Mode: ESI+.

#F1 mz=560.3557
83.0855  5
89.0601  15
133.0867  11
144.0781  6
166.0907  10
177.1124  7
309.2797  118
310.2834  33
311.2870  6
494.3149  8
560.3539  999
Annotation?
Low-mass fragments fit 133.0867 C6H13O3+, 89.0601 C4H9O2+. Observed at 1201 s.

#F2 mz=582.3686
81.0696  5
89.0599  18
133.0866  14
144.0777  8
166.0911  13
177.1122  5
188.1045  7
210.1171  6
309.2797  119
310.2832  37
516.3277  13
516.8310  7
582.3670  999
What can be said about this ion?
Low-mass fragments fit 133.0866 C6H13O3+, 89.0599 C4H9O2+. Observed at 1201 s.

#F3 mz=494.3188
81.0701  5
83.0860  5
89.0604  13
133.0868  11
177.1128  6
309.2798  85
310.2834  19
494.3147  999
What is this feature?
Low-mass fragments fit 133.0868 C6H13O3+, 89.0604 C4H9O2+, 83.0860 C6H11+, 81.0701 C6H9+. Observed at 1202 s.

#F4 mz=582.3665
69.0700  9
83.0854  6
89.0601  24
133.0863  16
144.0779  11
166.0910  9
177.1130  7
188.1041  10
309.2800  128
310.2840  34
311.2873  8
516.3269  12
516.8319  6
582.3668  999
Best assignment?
Low-mass fragments fit 89.0601 C4H9O2+, 69.0700 C5H9+. Observed at 1202 s.

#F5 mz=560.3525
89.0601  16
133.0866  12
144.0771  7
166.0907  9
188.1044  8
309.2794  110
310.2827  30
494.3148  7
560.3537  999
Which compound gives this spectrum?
Low-mass fragments fit 133.0866 C6H13O3+, 89.0601 C4H9O2+. Observed at 1203 s.

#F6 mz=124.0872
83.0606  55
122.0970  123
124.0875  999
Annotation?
Composition C6H10N3+; not identified further. A better scan would help confirm this. Observed at 1204 s.

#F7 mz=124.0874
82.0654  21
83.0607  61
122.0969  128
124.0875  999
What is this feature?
Best ion formula, uncertain: C6H10N3+. Observed at 1205 s.

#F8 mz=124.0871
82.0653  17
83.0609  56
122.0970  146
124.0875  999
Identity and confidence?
Composition C6H10N3+; not identified further. Observed at 1207 s.

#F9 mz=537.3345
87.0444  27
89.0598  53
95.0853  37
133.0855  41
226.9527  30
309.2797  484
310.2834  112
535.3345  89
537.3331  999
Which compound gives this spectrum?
Low-mass fragments fit 95.0853 C7H11+, 89.0598 C4H9O2+, 87.0444 C4H7O2+. Observed at 1209 s.

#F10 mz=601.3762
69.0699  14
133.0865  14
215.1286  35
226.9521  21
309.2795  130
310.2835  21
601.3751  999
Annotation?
Low-mass fragments fit 133.0865 C6H13O3+, 69.0699 C5H9+. Observed at 1209 s.

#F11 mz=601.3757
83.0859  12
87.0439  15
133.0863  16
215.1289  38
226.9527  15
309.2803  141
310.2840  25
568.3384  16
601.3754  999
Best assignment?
Low-mass fragments fit 87.0439 C4H7O2+, 83.0859 C6H11+. Observed at 1210 s.

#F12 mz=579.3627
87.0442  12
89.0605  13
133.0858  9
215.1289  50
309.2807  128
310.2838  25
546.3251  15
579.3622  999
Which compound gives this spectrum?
Low-mass fragments fit 89.0605 C4H9O2+, 87.0442 C4H7O2+. Observed at 1211 s.

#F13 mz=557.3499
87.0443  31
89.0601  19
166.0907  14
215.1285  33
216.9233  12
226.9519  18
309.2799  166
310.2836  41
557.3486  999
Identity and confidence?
Low-mass fragments fit 89.0601 C4H9O2+, 87.0443 C4H7O2+. Observed at 1212 s.

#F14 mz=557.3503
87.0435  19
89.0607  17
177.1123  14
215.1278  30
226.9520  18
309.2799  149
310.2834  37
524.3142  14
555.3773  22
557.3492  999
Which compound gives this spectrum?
Low-mass fragments fit 89.0607 C4H9O2+, 87.0435 C4H7O2+. Observed at 1214 s.

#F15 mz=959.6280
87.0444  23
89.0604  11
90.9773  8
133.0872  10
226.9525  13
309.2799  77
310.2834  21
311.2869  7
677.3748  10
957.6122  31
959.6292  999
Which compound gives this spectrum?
Low-mass fragments fit 133.0872 C6H13O3+, 89.0604 C4H9O2+, 87.0444 C4H7O2+. Observed at 1215 s.

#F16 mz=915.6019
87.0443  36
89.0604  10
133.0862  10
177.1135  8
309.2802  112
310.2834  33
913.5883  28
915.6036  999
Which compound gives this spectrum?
Low-mass fragments fit 89.0604 C4H9O2+, 87.0443 C4H7O2+. Observed at 1215 s.

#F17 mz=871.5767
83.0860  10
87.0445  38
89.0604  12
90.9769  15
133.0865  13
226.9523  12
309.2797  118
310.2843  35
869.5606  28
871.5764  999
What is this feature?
Low-mass fragments fit 133.0865 C6H13O3+, 89.0604 C4H9O2+, 87.0445 C4H7O2+, 83.0860 C6H11+. Observed at 1216 s.

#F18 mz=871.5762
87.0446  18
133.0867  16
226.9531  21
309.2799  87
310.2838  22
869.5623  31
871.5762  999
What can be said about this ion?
Low-mass fragments fit 133.0867 C6H13O3+, 87.0446 C4H7O2+. Observed at 1218 s.

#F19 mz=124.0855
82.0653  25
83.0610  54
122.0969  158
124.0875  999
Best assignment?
Best ion formula, uncertain: C6H10N3+. Observed at 1218 s.

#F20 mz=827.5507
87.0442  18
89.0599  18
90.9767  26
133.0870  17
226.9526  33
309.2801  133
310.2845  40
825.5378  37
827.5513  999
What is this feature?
Low-mass fragments fit 133.0870 C6H13O3+, 89.0599 C4H9O2+, 87.0442 C4H7O2+. Observed at 1220 s.

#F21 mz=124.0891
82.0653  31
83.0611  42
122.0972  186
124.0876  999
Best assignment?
Best ion formula, uncertain: C6H10N3+. Observed at 1220 s.

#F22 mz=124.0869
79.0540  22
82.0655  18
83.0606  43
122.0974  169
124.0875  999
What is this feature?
C6H10N3+; most likely C6H9N3 as [M+H]+. No structure assigned. Observed at 1221 s.

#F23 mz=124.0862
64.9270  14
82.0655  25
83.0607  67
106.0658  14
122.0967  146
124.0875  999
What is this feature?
Best ion formula, uncertain: C6H10N3+. Observed at 1222 s.

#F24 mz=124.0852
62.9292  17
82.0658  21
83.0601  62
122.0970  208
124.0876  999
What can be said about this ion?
C6H10N3+; most likely C6H9N3 as [M+H]+. No structure assigned. Observed at 1225 s.

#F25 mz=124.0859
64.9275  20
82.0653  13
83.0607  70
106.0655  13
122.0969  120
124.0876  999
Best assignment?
Low-mass fragments fit 83.0607 C4H7N2+, 82.0653 C5H8N+. Observed at 1226 s.

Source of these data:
Organisms in the study include: Alphaproteobacteria, Gammaproteobacteria, Epsilonproteobacteria, Rubrobacteridae
MS platform: maXis
Sample metadata: method: C18 reversed phase, positive ESI, maXis QToF; extract: acetone extract of biomass; material: bacterial cells
Study: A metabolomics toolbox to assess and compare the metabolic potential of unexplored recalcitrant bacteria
